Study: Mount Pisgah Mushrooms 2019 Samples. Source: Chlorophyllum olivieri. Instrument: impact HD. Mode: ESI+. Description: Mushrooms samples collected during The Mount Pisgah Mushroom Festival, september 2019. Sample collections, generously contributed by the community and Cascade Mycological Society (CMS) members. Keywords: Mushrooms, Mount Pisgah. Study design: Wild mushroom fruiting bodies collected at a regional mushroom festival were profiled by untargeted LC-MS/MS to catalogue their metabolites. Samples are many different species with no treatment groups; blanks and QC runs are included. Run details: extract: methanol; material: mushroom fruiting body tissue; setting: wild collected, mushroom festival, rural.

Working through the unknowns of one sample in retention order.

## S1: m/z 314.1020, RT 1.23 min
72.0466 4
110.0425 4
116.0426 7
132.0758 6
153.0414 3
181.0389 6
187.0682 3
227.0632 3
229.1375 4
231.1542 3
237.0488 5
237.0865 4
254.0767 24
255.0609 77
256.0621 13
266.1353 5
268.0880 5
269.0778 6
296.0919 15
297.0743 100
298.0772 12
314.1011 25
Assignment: Ion formula probably C17H16NO5+.

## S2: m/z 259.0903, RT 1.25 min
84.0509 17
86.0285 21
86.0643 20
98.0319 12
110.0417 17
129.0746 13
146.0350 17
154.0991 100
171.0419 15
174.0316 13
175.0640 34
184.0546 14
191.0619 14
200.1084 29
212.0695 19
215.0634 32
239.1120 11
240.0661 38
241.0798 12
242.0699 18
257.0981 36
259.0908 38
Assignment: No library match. No formula scored well. Precursor loses H2O to 241.0798.

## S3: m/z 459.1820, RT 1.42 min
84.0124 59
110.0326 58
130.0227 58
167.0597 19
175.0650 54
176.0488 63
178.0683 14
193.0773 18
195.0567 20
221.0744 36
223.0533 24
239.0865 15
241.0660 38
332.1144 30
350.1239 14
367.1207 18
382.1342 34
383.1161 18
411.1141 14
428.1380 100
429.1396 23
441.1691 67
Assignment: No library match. No formula scored well. Precursor loses H2O to 441.1691, CH5N to 428.1380.

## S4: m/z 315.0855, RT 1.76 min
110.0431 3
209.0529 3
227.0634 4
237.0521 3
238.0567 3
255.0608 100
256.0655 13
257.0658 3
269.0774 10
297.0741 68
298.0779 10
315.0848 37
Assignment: Likely formula C17H14O6 ([M+H]+, ion C17H15O6+). Some main peaks are unassigned, so the spectrum may be mixed.

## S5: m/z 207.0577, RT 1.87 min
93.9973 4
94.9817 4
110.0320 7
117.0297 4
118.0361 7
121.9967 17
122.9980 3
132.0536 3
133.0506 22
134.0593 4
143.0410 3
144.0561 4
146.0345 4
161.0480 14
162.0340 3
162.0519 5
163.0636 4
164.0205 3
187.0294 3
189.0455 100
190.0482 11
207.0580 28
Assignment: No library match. Candidate ion formulas, none certain: C11H12O2P+, score 0.32. Precursor loses H2O to 189.0455.

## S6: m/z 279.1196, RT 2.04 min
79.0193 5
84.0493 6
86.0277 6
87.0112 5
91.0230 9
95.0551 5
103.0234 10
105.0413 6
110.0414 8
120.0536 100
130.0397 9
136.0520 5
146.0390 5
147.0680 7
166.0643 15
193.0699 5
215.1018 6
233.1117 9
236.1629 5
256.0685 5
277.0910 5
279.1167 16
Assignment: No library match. Candidate ion formulas, none certain: C10H19N2O7+, score 0.15. By mass alone: 130.0397 C7H4N3+.

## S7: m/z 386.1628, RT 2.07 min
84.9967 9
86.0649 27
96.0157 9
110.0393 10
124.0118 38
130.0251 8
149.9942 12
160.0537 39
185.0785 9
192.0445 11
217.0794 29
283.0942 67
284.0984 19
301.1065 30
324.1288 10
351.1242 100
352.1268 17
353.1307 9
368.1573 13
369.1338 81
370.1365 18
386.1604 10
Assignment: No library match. No formula scored well. Precursor loses H2O + NH3 to 351.1242.

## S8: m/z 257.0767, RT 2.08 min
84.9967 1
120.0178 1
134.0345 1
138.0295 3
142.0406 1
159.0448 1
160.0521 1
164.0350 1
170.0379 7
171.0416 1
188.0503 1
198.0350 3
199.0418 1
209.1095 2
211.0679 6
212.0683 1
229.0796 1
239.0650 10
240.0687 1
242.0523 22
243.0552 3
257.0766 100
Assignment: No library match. No formula scored well. Precursor loses H2O to 239.0650. By mass alone: 138.0295 C5H4N3O2+.

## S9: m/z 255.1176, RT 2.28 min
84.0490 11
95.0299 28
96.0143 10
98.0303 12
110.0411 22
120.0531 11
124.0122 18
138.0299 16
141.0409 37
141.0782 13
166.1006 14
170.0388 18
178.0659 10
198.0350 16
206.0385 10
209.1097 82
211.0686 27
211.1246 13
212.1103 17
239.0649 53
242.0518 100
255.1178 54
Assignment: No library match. No formula scored well. Precursor loses HNCO to 212.1103.

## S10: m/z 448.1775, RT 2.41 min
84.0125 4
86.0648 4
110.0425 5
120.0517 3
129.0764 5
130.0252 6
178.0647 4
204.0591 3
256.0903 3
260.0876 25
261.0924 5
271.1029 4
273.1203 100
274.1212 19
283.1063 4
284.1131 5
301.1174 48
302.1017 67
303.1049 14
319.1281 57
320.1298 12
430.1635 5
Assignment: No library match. No formula scored well.

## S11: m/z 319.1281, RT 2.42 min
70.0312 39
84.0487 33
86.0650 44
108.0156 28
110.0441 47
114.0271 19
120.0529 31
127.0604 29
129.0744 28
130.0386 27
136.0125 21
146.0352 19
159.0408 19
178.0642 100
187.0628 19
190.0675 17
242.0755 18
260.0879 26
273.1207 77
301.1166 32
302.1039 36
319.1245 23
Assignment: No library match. Candidate ion formulas, none certain: C14H20N2NaO5+, score 0.22. Precursor loses H2O to 301.1166, CH2O2 to 273.1207.

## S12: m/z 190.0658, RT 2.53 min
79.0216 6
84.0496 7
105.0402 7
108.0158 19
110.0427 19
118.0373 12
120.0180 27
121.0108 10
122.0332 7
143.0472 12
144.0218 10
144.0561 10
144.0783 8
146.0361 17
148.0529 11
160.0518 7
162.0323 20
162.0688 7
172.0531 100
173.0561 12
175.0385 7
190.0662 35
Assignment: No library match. Candidate ion formulas, none certain: C6H12N3O2S+, score 0.13.

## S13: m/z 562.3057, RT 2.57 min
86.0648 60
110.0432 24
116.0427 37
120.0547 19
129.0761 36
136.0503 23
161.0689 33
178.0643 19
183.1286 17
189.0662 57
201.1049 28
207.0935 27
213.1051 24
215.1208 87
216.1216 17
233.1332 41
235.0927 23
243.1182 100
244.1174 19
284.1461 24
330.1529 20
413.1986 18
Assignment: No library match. No formula scored well. By mass alone: 120.0547 C6H6N3+.

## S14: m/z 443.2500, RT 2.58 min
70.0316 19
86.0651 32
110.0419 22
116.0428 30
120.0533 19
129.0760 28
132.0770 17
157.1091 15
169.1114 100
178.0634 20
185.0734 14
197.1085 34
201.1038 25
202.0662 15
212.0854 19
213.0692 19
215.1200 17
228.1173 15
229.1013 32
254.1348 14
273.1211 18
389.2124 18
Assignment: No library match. No formula scored well.

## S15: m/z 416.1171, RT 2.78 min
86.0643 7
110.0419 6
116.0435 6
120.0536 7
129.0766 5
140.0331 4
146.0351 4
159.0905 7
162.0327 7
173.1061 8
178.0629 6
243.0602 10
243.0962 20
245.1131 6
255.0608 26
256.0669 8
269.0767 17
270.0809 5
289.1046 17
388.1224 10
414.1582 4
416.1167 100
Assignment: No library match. No formula scored well. Precursor loses CO to 388.1224.
